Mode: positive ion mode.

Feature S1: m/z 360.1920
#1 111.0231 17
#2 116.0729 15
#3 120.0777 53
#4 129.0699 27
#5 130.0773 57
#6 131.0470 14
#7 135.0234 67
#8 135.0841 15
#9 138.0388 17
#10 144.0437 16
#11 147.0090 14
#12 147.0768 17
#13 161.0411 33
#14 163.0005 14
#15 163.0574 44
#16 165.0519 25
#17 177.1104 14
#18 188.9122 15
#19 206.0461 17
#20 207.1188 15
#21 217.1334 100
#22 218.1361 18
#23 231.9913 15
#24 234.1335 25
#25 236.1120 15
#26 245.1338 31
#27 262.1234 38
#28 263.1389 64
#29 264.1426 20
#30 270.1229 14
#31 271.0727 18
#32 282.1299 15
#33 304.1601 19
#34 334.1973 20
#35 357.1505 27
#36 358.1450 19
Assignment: Best ion formula, uncertain: C19H26N3O4+. This scan alone may not settle the call. Confidence 0.67. Retention time: 9.7 min.
Structure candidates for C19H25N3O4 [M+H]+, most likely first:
- Pro-Phe-Pro, O=C(NC(Cc1ccccc1)C(=O)N1CCCC1C(=O)O)C1CCCN1 (0.36)
- Phe-Pro-Pro, NC(Cc1ccccc1)C(=O)N1CCCC1C(=O)N1CCCC1C(=O)O (0.05)
- not listed (0.59)
Assigned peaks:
- m/z 304.1601 C16H22N3O3+ loss of C3H4O
- m/z 270.1229 C15H16N3O2+ loss of C4H10O2
- m/z 217.1334 C13H17N2O+
- m/z 165.0519 C9H9O3+
- m/z 147.0768 C5H11N2O3+
- m/z 144.0437 C9H6NO+
- m/z 131.0470 C9H7O+
- m/z 129.0699 C10H9+

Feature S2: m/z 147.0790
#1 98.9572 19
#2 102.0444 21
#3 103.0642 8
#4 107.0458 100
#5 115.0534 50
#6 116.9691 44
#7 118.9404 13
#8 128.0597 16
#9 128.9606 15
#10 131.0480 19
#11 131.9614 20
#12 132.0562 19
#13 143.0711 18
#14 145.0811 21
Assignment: Best ion formula, uncertain: C10H11O+. Much of the strong signal is not assigned to this ion. Retention time: 9.3 min.

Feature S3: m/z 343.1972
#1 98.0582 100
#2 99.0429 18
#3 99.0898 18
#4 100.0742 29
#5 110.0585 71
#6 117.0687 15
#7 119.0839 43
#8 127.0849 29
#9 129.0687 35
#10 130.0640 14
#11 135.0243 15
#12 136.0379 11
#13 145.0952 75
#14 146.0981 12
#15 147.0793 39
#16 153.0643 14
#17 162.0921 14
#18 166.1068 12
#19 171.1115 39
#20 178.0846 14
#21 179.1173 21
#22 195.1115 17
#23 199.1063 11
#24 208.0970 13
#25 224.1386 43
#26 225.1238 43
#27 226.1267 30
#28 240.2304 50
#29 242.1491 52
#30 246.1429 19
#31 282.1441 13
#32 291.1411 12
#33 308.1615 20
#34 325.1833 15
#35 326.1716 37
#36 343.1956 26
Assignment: Losses from the precursor: NH3 to 326.1716, H2O to 325.1833. Formula candidates: C20H27N2O3+ (score 0.63, explains 91%); C15H27N4O5+ (score 0.25, explains 91%); C18H28N2NaO3+ (score 0.12, explains 94%). If right, neutral C20H26N2O3, [M+H]+. Under C20H27N2O3+: fragment formulas: 326.1716 C20H24NO3+, 308.1615 C20H22NO2+, 282.1441 C18H20NO2+, 242.1491 C16H20NO+, 199.1063 C9H15N2O3+, 195.1115 C10H15N2O2+, 179.1173 C10H15N2O+, 178.0846 C10H12NO2+, 171.1115 C8H15N2O2+, 153.0643 C7H9N2O2+, 147.0793 C10H11O+, 145.0952 C6H13N2O2+, 136.0379 C7H6NO2+, 130.0640 C9H8N+, 129.0687 C10H9+, 127.0849 C6H11N2O+, 119.0839 C9H11+, 117.0687 C9H9+, 110.0585 C6H8NO+, 100.0742 C5H10NO+, 99.0898 C5H11N2+, 99.0429 C5H7O2+, 98.0582 C5H8NO+. Retention time: 8.1 min.

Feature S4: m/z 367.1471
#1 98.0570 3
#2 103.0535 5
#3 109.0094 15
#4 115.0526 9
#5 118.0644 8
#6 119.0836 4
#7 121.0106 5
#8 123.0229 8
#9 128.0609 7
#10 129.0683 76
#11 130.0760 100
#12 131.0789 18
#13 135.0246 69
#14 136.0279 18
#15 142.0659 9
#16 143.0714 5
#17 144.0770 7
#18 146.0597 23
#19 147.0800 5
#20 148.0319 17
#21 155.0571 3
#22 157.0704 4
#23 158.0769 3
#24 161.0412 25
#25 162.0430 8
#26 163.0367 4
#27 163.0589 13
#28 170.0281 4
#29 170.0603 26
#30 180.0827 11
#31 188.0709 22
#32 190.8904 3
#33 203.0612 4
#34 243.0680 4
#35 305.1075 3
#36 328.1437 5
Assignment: Best ion formula, uncertain: C17H23N2O7+. This spectrum alone may not be enough to confirm it. Confidence 0.66. Retention time: 9.5 min.
Assigned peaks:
- m/z 188.0709 C11H10NO2+
- m/z 170.0603 C11H8NO+
- m/z 170.0281 C3H8NO7+
- m/z 163.0589 C6H11O5+
- m/z 161.0412 C6H9O5+
- m/z 147.0800 C10H11O+
- m/z 146.0597 C9H8NO+
- m/z 129.0683 C10H9+
- m/z 121.0106 C3H5O5+
- m/z 119.0836 C9H11+
- m/z 118.0644 C8H8N+
- m/z 115.0526 C9H7+
- m/z 103.0535 C8H7+

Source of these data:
Species: Photorhabdus
Mass spectrometer: impact
Preparation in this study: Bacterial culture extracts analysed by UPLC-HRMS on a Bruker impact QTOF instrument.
Study design: UPLC-HRMS screen of 30 entomopathogenic bacterial strains of the genera Xenorhabdus and Photorhabdus. Culture extracts of each strain were measured alongside blanks and medium controls to compare their metabolite profiles.
Project: Xenorhabdus Photorhabdus GoetheUni
MassIVE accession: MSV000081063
